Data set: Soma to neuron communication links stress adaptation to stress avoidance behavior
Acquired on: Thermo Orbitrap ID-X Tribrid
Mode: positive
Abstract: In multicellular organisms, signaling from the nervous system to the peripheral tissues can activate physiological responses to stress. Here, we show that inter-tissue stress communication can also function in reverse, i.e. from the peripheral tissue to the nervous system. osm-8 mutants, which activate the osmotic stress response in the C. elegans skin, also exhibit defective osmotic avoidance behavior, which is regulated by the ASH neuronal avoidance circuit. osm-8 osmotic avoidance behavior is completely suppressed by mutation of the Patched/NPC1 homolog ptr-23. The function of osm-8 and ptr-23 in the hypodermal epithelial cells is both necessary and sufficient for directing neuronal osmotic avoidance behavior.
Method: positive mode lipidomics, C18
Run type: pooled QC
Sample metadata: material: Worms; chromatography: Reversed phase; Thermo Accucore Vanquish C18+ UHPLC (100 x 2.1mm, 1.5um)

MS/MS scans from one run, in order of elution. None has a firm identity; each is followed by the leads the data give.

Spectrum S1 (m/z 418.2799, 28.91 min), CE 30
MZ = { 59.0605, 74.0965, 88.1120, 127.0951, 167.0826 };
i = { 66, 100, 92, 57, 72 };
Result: Composition C21H40NO7+; not identified further. This scan alone may not settle the call. Some main peaks are unassigned, so the spectrum may be mixed. The spectrum may be mixed.

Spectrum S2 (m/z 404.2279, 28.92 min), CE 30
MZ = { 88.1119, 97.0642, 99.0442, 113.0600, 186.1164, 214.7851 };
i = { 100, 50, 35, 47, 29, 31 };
annotation = ["C5H14N+", "C6H9O+", "C5H7O2+", "C6H9O2+", "", ""]
Result: Best ion formula, uncertain: C19H34NO8+. This scan alone may not settle the call. Estimated probability 0.87. The spectrum may be mixed.

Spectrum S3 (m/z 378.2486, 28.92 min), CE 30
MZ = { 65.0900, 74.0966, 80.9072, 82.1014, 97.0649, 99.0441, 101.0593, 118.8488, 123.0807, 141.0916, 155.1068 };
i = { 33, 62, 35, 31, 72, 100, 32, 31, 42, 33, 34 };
annotation = ["", "C4H12N+", "", "", "C6H9O+", "C5H7O2+", "C5H9O2+", "", "C8H11O+", "C8H13O2+", "C9H15O2+"]
Result: Best ion formula, uncertain: C18H36NO7+. Estimated probability 0.74. The spectrum may be mixed.
